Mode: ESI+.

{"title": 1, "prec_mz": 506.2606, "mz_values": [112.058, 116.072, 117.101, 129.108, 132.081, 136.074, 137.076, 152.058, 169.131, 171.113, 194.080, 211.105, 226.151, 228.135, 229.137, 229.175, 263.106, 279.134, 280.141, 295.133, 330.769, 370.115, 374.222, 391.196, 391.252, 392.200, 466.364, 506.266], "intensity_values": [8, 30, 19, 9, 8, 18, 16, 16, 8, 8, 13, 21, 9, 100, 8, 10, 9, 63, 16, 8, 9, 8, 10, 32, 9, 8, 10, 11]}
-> Low-mass fragments fit 132.081 C9H10N+, 117.101 C5H13N2O+, 116.072 C5H10NO2+. Elutes at 182 s.

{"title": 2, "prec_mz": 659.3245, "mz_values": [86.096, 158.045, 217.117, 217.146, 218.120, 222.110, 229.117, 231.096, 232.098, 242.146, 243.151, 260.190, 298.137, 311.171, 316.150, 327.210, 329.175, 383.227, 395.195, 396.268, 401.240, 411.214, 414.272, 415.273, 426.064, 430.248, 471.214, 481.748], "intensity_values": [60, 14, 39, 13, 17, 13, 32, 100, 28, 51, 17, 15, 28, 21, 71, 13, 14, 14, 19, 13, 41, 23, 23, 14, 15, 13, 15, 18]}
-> Low-mass fragments fit 86.096 C5H12N+. Elutes at 193 s.

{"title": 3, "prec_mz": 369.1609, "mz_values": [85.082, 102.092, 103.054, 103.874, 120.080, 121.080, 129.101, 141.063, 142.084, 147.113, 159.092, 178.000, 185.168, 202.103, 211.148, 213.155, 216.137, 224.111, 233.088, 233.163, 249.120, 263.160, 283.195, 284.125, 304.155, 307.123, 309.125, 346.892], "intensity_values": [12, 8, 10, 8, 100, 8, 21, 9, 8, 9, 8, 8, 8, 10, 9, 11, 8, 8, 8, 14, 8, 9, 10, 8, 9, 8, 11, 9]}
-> Low-mass fragments fit 120.080 C8H10N+, 103.054 C8H7+. Elutes at 209 s.

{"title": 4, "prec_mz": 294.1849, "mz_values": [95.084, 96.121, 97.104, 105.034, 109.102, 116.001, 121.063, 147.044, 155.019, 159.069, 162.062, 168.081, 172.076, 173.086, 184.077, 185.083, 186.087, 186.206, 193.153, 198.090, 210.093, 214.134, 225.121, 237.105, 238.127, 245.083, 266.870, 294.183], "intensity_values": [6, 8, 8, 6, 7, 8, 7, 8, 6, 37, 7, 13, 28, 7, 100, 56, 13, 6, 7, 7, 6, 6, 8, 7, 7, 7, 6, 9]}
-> Low-mass fragments fit 109.102 C8H13+. Elutes at 368 s.

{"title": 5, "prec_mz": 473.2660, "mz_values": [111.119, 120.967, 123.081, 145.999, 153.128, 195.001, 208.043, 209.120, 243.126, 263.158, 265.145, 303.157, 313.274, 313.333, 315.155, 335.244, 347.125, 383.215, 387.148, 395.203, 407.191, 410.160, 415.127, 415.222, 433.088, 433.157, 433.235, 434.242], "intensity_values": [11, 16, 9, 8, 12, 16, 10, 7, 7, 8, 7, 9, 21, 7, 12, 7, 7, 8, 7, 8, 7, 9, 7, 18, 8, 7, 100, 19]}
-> Low-mass fragments fit 123.081 C8H11O+. Elutes at 406 s.

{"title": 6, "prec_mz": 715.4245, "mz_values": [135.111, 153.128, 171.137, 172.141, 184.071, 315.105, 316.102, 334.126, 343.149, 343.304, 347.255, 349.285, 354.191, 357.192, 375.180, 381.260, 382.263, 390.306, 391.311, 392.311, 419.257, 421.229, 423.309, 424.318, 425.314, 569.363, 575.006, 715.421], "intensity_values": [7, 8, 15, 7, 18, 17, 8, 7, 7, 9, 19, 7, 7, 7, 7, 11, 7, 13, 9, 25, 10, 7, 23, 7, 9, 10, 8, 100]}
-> Neutral losses: C6H10O4 to 569.363. Low-mass fragments fit 153.128 C10H17O+. Elutes at 481 s.

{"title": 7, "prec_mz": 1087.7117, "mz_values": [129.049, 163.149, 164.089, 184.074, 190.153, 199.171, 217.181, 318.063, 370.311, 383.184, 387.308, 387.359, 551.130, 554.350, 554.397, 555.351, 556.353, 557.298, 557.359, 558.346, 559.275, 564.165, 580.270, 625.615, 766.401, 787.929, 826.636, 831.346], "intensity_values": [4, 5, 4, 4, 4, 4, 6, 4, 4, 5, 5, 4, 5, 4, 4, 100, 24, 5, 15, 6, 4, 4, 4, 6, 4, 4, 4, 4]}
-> Tentative composition C56H104NaO18+. Another ion of the same compound would help confirm this. Much of the strong signal is not assigned to this ion. Elutes at 496 s.

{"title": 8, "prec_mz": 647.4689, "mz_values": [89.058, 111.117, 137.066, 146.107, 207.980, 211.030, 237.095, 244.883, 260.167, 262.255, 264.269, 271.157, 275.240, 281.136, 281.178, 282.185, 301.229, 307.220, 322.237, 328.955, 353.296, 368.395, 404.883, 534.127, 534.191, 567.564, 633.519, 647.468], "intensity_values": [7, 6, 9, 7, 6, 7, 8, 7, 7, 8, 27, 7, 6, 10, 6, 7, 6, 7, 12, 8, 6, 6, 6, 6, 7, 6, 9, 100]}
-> Low-mass fragments fit 111.117 C8H15+, 89.058 C4H9O2+. Elutes at 534 s.

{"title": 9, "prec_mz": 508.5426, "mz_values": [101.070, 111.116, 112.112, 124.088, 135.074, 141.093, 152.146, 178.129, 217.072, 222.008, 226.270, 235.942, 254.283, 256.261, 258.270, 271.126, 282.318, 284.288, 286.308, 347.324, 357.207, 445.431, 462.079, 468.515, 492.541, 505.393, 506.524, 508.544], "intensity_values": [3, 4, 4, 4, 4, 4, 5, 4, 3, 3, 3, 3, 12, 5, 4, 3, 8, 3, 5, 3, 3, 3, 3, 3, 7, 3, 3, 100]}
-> Tentative composition C34H70NO+. This scan alone may not settle the call. Elutes at 696 s.

{"title": 10, "prec_mz": 740.5196, "mz_values": [95.083, 105.003, 120.967, 120.990, 123.114, 126.134, 135.121, 158.961, 164.008, 164.994, 179.979, 196.053, 226.948, 298.249, 326.883, 370.218, 577.519, 578.522, 579.528, 581.324, 597.485, 599.504, 600.499, 601.504, 603.532, 697.476, 698.480, 740.522], "intensity_values": [16, 16, 69, 16, 14, 14, 19, 15, 100, 15, 14, 15, 15, 13, 16, 16, 39, 20, 16, 14, 15, 29, 17, 19, 22, 59, 32, 54], "ann": ["", "", "", "C4H2NaO3+", "", "", "", "", "C2H8NNaO4P+", "", "", "", "", "C19H33NNa+", "", "", "", "", "", "", "", "", "", "", "C37H72NaO4+", "C37H71NaO8P+ (loss of C2H5N)", "", "precursor"]}
-> Tentative composition C39H76NNaO8P+. Class: Glycerophospholipids. Estimated probability 0.77. Elutes at 789 s.

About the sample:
Organism or sample type: Pseudomonas aeruginosa
MS platform: maXis
Study design: Pseudomonas aeruginosa strains were grown as cultures with or without bicarbonate, and the agar medium was sampled at positions through its depth and width (3D sectioning) for metabolomics. The design compares several strains (PAO1, PA14, and two cystic fibrosis isolates) with and without bicarbonate, along with medium controls.
Run details: strain: PACF08; treatment: no bicarbonate (control)
Project: Bicarbonate and Pseudomonas 3D
Tags: 3D Microbial culture
